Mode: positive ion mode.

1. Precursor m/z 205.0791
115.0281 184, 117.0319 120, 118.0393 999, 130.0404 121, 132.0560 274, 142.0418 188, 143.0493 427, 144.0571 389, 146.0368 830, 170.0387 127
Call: No annotation. Retention time: 1.0 min.

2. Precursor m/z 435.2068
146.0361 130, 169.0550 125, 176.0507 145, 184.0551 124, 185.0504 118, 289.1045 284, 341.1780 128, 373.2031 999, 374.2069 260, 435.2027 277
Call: Candidate ion formulas, none certain: C21H31N4O4S+ (score 0.30, explains 97%). Retention time: 3.2 min.

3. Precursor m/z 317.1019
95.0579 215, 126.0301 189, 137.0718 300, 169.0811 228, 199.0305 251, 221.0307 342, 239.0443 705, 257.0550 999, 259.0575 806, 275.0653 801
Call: No annotation. Retention time: 3.3 min.

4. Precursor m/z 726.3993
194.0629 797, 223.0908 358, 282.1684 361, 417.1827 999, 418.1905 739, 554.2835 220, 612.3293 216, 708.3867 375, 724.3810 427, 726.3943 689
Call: Losses from the precursor: H2O to 708.3867. Candidate ion formulas, none certain: C40H60N3O5S2+ (score 0.09, explains 92%). Retention time: 3.7 min.

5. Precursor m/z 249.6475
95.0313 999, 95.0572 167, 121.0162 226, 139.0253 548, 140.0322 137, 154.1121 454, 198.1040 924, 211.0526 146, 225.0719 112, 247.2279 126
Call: No confident match or formula. Retention time: 3.8 min.

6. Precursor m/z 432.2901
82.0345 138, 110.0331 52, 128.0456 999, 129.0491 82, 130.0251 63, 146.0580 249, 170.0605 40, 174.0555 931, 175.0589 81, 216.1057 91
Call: Candidate ion formulas, none certain: C21H42N3O4S+ (score 0.44, explains 77%). Retention time: 4.2 min.

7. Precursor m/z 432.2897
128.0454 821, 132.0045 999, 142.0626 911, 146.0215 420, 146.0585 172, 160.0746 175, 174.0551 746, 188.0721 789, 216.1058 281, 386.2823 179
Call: Losses from the precursor: CH2O2 to 386.2823. Retention time: 4.3 min.

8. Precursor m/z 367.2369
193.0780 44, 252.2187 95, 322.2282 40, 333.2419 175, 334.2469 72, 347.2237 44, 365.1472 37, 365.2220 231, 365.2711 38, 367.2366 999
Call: No confident match or formula. Retention time: 4.3 min.

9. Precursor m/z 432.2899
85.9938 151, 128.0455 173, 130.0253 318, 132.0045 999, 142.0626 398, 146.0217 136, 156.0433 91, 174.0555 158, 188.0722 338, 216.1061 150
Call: Tentative composition C29H38NO2+. This scan alone may not settle the call. Some main peaks are unassigned, so the spectrum may be mixed. Retention time: 4.3 min.

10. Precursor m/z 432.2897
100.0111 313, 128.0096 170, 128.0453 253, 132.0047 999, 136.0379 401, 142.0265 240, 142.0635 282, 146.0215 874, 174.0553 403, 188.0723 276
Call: Tentative composition C29H38NO2+. This scan alone may not settle the call. Some main peaks are unassigned, so the spectrum may be mixed. Retention time: 4.3 min.

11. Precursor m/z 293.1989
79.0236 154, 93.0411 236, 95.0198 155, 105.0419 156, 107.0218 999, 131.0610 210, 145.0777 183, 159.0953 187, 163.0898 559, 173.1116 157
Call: Not annotated. Retention time: 4.3 min.

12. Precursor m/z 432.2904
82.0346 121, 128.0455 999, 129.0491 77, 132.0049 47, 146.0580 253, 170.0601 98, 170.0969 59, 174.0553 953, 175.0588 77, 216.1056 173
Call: Tentative composition C29H38NO2+. This scan alone may not settle the call. Some main peaks are unassigned, so the spectrum may be mixed. Retention time: 4.4 min.

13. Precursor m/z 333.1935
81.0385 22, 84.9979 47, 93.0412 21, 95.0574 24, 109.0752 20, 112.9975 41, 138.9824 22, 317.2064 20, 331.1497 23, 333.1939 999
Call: Low-mass fragments fit 109.0752 C6H9N2+. Retention time: 4.4 min.

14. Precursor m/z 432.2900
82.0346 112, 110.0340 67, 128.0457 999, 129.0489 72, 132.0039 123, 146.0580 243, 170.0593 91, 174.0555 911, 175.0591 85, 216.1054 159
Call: Tentative composition C29H38NO2+. This scan alone may not settle the call. Some main peaks are unassigned, so the spectrum may be mixed. Retention time: 4.4 min.

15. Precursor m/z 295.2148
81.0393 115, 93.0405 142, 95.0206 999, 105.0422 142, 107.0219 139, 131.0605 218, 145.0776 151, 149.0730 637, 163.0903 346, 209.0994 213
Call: Low-mass fragments fit 131.0605 C8H7N2+. Retention time: 4.5 min.

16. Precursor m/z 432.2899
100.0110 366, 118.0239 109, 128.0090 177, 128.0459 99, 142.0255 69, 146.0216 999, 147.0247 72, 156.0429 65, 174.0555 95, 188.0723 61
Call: Tentative composition C29H38NO2+. This scan alone may not settle the call. Some main peaks are unassigned, so the spectrum may be mixed. Retention time: 4.5 min.

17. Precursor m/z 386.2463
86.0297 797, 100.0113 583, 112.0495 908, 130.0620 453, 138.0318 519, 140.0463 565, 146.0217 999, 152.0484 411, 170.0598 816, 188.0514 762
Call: No annotation. Retention time: 4.5 min.

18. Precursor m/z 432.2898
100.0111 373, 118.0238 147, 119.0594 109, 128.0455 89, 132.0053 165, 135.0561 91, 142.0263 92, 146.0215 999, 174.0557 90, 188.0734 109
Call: Tentative composition C29H38NO2+. This scan alone may not settle the call. Some main peaks are unassigned, so the spectrum may be mixed. Retention time: 4.6 min.

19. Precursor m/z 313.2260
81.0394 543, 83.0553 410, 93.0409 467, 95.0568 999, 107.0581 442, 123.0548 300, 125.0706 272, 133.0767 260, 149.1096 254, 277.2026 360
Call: Not annotated. Retention time: 4.6 min.

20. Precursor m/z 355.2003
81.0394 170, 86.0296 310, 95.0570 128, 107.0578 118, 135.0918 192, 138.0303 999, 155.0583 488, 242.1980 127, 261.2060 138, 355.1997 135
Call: Low-mass fragments fit 135.0918 C8H11N2+. Retention time: 4.7 min.

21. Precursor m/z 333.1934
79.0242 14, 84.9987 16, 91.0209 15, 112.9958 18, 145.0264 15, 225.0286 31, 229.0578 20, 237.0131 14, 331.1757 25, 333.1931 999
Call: Tentative composition C17H25N4O3+. This scan alone may not settle the call. Retention time: 4.8 min.

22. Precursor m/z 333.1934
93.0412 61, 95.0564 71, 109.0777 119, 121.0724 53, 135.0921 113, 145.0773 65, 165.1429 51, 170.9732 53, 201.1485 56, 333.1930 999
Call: Tentative composition C17H25N4O3+. This scan alone may not settle the call. Retention time: 4.8 min.

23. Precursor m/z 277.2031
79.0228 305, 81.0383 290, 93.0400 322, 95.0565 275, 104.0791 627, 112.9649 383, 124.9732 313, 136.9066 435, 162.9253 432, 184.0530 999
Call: Not annotated. Retention time: 4.9 min.

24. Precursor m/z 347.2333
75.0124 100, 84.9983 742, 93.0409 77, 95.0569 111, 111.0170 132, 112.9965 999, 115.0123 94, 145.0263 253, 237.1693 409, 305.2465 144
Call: Unassigned. Retention time: 5.0 min.

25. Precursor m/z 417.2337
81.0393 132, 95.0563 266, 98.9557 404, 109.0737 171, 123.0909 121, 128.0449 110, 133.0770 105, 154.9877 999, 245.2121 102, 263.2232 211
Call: Low-mass fragments fit 123.0909 C7H11N2+. Retention time: 5.1 min.

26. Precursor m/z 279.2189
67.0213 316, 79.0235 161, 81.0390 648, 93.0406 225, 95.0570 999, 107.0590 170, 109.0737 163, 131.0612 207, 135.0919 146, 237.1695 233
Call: Low-mass fragments fit 135.0919 C8H11N2+. Retention time: 5.1 min.

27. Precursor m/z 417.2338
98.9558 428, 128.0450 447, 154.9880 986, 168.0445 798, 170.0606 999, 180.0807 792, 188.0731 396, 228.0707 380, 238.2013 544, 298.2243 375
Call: Unassigned. Retention time: 5.1 min.

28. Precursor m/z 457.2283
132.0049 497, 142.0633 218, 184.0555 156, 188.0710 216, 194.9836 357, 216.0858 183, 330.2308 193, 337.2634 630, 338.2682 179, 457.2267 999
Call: No annotation. Retention time: 5.1 min.

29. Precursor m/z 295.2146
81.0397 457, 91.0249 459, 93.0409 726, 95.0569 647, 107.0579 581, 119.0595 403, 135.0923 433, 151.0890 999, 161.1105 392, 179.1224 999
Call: Low-mass fragments fit 119.0595 C7H7N2+. Retention time: 5.1 min.

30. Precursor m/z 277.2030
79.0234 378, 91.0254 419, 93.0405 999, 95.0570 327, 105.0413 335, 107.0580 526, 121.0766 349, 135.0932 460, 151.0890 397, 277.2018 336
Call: No annotation. Retention time: 5.2 min.

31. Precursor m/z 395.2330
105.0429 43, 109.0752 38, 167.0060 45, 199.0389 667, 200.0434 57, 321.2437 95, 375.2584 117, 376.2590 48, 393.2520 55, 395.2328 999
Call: Tentative composition C24H31N2O3+. Retention time: 5.2 min.
Fragment ions: 395.2328 = C24H31N2O3+ precursor; 321.2437 = C23H31N+•; 199.0389 = C12H7O3+ (C12H24N2 lost); 109.0752 = C6H9N2+

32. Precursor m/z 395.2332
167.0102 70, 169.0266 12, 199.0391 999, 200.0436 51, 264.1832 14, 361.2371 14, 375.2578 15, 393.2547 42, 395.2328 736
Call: Tentative composition C24H31N2O3+. Retention time: 5.2 min.
Fragment ions: 395.2328 = C24H31N2O3+ precursor; 199.0391 = C12H7O3+ (C12H24N2 lost)

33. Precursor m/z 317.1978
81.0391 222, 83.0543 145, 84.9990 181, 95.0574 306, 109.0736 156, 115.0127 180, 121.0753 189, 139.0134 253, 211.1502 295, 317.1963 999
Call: Low-mass fragments fit 121.0753 C7H9N2+. Retention time: 5.2 min.

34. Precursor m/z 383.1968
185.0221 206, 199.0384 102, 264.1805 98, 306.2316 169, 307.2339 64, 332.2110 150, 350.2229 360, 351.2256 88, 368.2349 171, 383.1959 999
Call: Tentative composition C22H27N2O4+. Retention time: 5.3 min.

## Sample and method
Sample origin: Ramaria cystidiophora var. citronella
Instrument: impact HD
Setting: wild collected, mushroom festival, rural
Material: mushroom fruiting body tissue
Extract: methanol
Project: Mount Pisgah Mushrooms 2019 Samples
Accession: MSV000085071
